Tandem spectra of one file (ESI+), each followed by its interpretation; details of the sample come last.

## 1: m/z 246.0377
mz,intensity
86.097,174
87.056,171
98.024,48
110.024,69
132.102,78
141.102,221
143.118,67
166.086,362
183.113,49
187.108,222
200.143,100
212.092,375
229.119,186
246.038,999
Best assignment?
Ion formula C10H9NNaO5+; adduct and structure open. This ion alone may not settle the call. Some main peaks are unassigned, so the spectrum may be mixed. Retention time: 56 s.

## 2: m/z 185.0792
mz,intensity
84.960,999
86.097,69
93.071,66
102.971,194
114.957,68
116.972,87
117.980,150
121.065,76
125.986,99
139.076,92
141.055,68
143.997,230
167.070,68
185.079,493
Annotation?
Reads as inorganic or metal-containing ion. Retention time: 59 s.

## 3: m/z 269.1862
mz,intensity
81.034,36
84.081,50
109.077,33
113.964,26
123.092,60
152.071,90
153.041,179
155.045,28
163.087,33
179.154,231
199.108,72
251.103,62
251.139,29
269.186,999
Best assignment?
Fragments with one fitting formula: 155.045 C6H7N2O3+, 123.092 C7H11N2+, 109.077 C6H9N2+, 84.081 C5H10N+, 81.034 C5H5O+. No formula scored well. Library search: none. Retention time: 60 s.

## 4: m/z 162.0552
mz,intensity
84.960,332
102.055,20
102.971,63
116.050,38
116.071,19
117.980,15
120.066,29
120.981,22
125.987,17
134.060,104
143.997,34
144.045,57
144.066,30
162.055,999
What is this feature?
C9H8NO2+; most likely C9H7NO2 as [M+H]+. No structure assigned. Retention time: 61 s.

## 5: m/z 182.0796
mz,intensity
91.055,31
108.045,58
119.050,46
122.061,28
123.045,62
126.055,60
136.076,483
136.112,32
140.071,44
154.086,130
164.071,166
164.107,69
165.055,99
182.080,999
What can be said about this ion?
Best ion formula, uncertain: C7H13NNaO3+. This spectrum alone may not be enough to confirm it. Retention time: 63 s.

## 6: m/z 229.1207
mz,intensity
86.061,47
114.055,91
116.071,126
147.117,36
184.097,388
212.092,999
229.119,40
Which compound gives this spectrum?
No formula scored well. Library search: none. Retention time: 63 s.

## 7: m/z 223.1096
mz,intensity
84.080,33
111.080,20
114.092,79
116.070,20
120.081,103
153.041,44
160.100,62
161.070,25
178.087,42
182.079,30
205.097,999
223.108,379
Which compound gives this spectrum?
Fragments with one fitting formula: 120.081 C8H10N+, 114.092 C6H12NO+. No formula scored well. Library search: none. Retention time: 64 s.

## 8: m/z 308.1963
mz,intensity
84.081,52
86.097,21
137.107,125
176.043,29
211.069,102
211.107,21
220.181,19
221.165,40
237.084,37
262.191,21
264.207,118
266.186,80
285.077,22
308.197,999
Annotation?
C16H26N3O3+; most likely C16H25N3O3 as [M+H]+. No structure assigned. Likely class: Carboxylic acids and derivatives. Retention time: 64 s.
Assigned peaks: 84.081 = C5H10N+ | 86.097 = C5H12N+ | 137.107 = C8H13N2+ | 220.181 = C13H22N3+ loss of C3H4O3 | 221.165 = C13H21N2O+ loss of C3H5NO2 | 262.191 = C15H24N3O+ loss of CH2O2 | 264.207 = C15H26N3O+ loss of CO2 | 266.186 = C14H24N3O2+ loss of C2H2O | 308.197 = C16H26N3O3+ precursor
Ranked candidates for C16H25N3O3 [M+H]+: CC(=O)NC(CCCCNCCCc1cccnc1)C(=O)O (in silico) (0.15) | CC(=O)NC(CCCCN=c1cc(C)n(C)c(C)c1)C(=O)O (in silico) (0.03) | other (0.82)

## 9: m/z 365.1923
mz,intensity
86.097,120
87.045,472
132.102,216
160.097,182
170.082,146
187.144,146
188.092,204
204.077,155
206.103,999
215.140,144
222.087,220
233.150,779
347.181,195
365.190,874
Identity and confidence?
Mass differences fit H2O to 347.181, C5H8O4 to 233.150. Ranked ion formulas (unconfirmed): C15H29N2O8+ 0.79. If right, neutral C15H28N2O8, [M+H]+. Assuming C15H29N2O8+: assigned ions: 347.181 C15H27N2O7+, 233.150 C10H21N2O4+, 215.140 C10H19N2O3+, 206.103 C8H16NO5+, 188.092 C8H14NO4+, 187.144 C9H19N2O2+, 170.082 C8H12NO3+, 160.097 C7H14NO3+, 132.102 C6H14NO2+, 87.045 C4H7O2+, 86.097 C5H12N+. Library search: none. Retention time: 66 s.

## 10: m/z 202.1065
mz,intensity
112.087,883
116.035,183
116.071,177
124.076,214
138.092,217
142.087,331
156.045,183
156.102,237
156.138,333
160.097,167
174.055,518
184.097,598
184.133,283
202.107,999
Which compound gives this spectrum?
Best ion formula, uncertain: C9H16NO4+. Retention time: 68 s.
Assigned peaks: 116.035 = C4H6NO3+ loss of C5H10O | 116.071 = C5H10NO2+ loss of C4H6O2 | 124.076 = C7H10NO+ loss of C2H6O3 | 138.092 = C8H12NO+ loss of CH2O2 + H2O | 142.087 = C7H12NO2+ loss of C2H4O2 | 156.102 = C8H14NO2+ loss of CH2O2 | 160.097 = C7H14NO3+ loss of C2H2O | 184.097 = C9H14NO3+ loss of H2O | 202.107 = C9H16NO4+ precursor

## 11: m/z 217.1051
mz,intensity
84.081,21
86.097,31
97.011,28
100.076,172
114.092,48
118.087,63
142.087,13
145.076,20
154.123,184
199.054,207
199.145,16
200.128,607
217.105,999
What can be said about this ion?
Fragments with one fitting formula: 114.092 C6H12NO+, 100.076 C5H10NO+, 86.097 C5H12N+. No formula scored well. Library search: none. Retention time: 69 s.

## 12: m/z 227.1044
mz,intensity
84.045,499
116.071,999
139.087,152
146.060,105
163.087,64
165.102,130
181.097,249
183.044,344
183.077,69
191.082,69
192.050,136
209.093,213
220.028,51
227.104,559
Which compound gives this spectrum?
Fragments with one fitting formula: 116.071 C5H10NO2+, 84.045 C4H6NO+. No formula scored well. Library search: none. Retention time: 72 s.

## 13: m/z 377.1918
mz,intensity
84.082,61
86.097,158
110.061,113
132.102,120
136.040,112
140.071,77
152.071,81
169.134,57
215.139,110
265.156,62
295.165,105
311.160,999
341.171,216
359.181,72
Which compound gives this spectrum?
Best ion formula, uncertain: C16H29N2O8+. Likely class: Carboxylic acids and derivatives. Retention time: 74 s.
Assigned peaks: 84.082 = C5H10N+ | 86.097 = C5H12N+ | 110.061 = C6H8NO+ | 132.102 = C6H14NO2+ | 136.040 = C7H6NO2+ | 140.071 = C7H10NO2+ | 152.071 = C8H10NO2+ | 169.134 = C9H17N2O+ | 215.139 = C10H19N2O3+ | 265.156 = C14H21N2O3+ | 295.165 = C15H23N2O4+ loss of CH6O4 | 311.160 = C15H23N2O5+ loss of CH6O3 | 341.171 = C16H25N2O6+ loss of 2 H2O | 359.181 = C16H27N2O7+ loss of H2O

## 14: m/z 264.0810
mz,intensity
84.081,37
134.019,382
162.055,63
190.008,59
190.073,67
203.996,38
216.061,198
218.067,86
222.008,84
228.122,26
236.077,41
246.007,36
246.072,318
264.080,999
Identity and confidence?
Mass differences fit H2O to 246.072. Fragments with one fitting formula: 84.081 C5H10N+. No formula scored well. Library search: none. Retention time: 76 s.

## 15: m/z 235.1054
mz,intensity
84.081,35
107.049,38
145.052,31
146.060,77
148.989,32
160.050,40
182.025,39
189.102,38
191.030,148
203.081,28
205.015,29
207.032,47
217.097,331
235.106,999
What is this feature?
Ion formula C10H16N2NaO3+; adduct and structure open. This ion alone may not settle the call. Retention time: 77 s.

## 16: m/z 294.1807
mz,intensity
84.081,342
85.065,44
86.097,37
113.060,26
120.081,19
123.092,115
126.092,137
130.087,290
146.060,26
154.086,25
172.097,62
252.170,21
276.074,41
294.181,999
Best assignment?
Best ion formula, uncertain: C15H24N3O3+. This ion alone may not settle the call. Retention time: 78 s.
Assigned peaks: 84.081 = C5H10N+ | 85.065 = C5H9O+ | 86.097 = C5H12N+ | 113.060 = C6H9O2+ | 120.081 = C8H10N+ | 123.092 = C7H11N2+ | 126.092 = C7H12NO+ | 130.087 = C6H12NO2+ | 146.060 = C9H8NO+ | 154.086 = C8H12NO2+ | 172.097 = C8H14NO3+ | 252.170 = C13H22N3O2+ loss of C2H2O | 294.181 = C15H24N3O3+ precursor

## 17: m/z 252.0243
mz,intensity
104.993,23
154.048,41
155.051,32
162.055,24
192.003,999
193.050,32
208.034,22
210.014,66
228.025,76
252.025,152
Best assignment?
Mass differences fit C2H4O2 to 192.003. Ranked ion formulas (unconfirmed): C5H12NNaO7P+ 0.56. If right, neutral C5H12NO7P, [M+Na]+. Assuming C5H12NNaO7P+: fragment formulas: 210.014 C3H10NNaO6P+, 192.003 C3H8NNaO5P+, 154.048 C5H9NNaO3+. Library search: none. Retention time: 81 s.

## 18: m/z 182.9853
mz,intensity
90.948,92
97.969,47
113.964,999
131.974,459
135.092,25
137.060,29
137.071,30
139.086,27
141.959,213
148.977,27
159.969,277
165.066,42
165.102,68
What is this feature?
Reads as inorganic or metal-containing ion. A better scan would help confirm this. Retention time: 83 s.

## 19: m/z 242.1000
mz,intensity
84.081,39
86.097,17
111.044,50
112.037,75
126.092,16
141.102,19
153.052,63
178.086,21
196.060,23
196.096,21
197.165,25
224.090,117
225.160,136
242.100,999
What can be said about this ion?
Ion formula C9H17NNaO5+; adduct and structure open. Retention time: 83 s.
Assigned peaks: 84.081 = C5H10N+ | 86.097 = C5H12N+ | 111.044 = C6H7O2+ | 112.037 = C3H7NNaO2+ | 126.092 = C7H12NO+ | 153.052 = C6H10NaO3+ loss of C3H7NO2 | 224.090 = C9H15NNaO4+ loss of H2O | 242.100 = C9H17NNaO5+ precursor

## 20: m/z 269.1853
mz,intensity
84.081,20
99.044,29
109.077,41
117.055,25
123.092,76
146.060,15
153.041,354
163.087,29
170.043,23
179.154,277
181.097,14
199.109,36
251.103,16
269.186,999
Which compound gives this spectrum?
Fragments with one fitting formula: 123.092 C7H11N2+, 117.055 C5H9O3+, 109.077 C6H9N2+, 99.044 C5H7O2+, 84.081 C5H10N+. No formula scored well. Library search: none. Retention time: 83 s.

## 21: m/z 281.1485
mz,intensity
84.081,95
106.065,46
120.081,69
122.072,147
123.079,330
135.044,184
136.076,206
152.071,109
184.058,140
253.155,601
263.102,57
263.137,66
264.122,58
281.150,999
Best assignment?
C14H21N2O4+; most likely C14H20N2O4 as [M+H]+. No structure assigned. Retention time: 83 s.
Assigned peaks: 84.081 = C5H10N+ | 106.065 = C7H8N+ | 120.081 = C8H10N+ | 135.044 = C8H7O2+ | 136.076 = C8H10NO+ | 152.071 = C8H10NO2+ | 253.155 = C13H21N2O3+ loss of CO | 281.150 = C14H21N2O4+ precursor
Ranked candidates for C14H20N2O4 [M+H]+: 2-(5-aminopentanoylamino)-3-(4-hydroxyphenyl)propanoic acid, NCCCCC(=O)NC(Cc1ccc(O)cc1)C(=O)O (0.11) | 6-amino-2-[[carboxy(phenyl)methyl]amino]hexanoic acid, NCCCCC(NC(C(=O)O)c1ccccc1)C(=O)O (0.07) | other (0.82)

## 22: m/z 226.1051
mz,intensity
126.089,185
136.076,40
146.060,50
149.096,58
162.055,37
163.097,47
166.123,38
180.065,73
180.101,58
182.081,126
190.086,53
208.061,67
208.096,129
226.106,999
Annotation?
Best ion formula, uncertain: C9H17NNaO4+. Retention time: 84 s.

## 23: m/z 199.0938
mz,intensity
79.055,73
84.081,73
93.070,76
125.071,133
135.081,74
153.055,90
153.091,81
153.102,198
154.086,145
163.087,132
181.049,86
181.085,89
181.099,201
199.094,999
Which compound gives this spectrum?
Fragments with one fitting formula: 125.071 C6H9N2O+. No formula scored well. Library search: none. Retention time: 85 s.

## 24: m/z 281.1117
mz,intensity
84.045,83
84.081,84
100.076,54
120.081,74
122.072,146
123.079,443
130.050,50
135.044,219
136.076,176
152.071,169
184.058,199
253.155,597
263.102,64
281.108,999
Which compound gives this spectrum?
Mass differences fit H2O to 263.102. Fragments with one fitting formula: 136.076 C8H10NO+, 130.050 C5H8NO3+, 122.072 C6H8N3+, 120.081 C8H10N+, 100.076 C5H10NO+, 84.081 C5H10N+, 84.045 C4H6NO+. No formula scored well. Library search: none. Retention time: 87 s.

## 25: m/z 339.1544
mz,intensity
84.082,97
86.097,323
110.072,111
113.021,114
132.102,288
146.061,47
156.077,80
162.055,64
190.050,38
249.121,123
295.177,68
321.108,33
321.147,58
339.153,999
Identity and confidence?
Fragments with one fitting formula: 156.077 C6H10N3O2+, 132.102 C6H14NO2+, 86.097 C5H12N+, 84.082 C5H10N+. Ranked ion formulas (unconfirmed): C16H23N2O6+ 0.46. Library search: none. Retention time: 87 s.

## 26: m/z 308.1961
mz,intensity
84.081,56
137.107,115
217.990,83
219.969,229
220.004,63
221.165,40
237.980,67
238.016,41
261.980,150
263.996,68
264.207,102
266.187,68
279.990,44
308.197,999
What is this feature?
C16H26N3O3+; most likely C16H25N3O3 as [M+H]+. No structure assigned. Retention time: 87 s.

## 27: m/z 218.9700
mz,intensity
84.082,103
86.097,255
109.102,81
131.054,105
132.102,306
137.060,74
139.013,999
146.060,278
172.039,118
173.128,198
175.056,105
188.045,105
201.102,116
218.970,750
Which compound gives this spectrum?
Mass differences fit SO3 to 139.013. Fragments with one fitting formula: 139.013 C5H3N2O3+. No formula scored well. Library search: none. Retention time: 88 s.

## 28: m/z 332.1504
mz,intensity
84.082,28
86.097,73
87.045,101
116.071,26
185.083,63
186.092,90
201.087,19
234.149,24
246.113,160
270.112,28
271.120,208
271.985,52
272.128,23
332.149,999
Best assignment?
Best ion formula, uncertain: C18H22NO5+. Retention time: 90 s.
Assigned peaks: 84.082 = C5H10N+ | 86.097 = C5H12N+ | 87.045 = C4H7O2+ | 116.071 = C5H10NO2+ | 185.083 = C12H11NO+• | 186.092 = C12H12NO+ | 234.149 = C14H20NO2+ loss of C4H2O3 | 246.113 = C14H16NO3+ loss of C4H6O2 | 270.112 = C16H16NO3+ loss of C2H6O2 | 271.120 = C16H17NO3+• | 272.128 = C16H18NO3+ loss of C2H4O2 | 332.149 = C18H22NO5+ precursor

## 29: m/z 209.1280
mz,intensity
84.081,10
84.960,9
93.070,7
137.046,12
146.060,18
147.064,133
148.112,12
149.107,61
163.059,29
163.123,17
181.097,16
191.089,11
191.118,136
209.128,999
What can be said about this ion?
Best ion formula, uncertain: C11H17N2O2+. This spectrum alone may not be enough to confirm it. Retention time: 91 s.
Assigned peaks: 84.081 = C5H10N+ | 93.070 = C7H9+ | 146.060 = C9H8NO+ loss of C2H9NO | 148.112 = C10H14N+ loss of CH3NO2 | 149.107 = C9H13N2+ loss of C2H4O2 | 163.123 = C10H15N2+ loss of CH2O2 | 181.097 = C9H13N2O2+ loss of C2H4 | 191.118 = C11H15N2O+ loss of H2O | 209.128 = C11H17N2O2+ precursor

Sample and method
Sample origin: Mus musculus
Instrument: Q Exactive
Preparation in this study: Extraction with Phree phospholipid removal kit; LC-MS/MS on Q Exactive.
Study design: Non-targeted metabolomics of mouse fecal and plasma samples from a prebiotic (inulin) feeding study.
Extract: Phree phospholipid removal kit
Material: feces
Treatment: inulin prebiotic
Study: Plasma and Fecal Samples
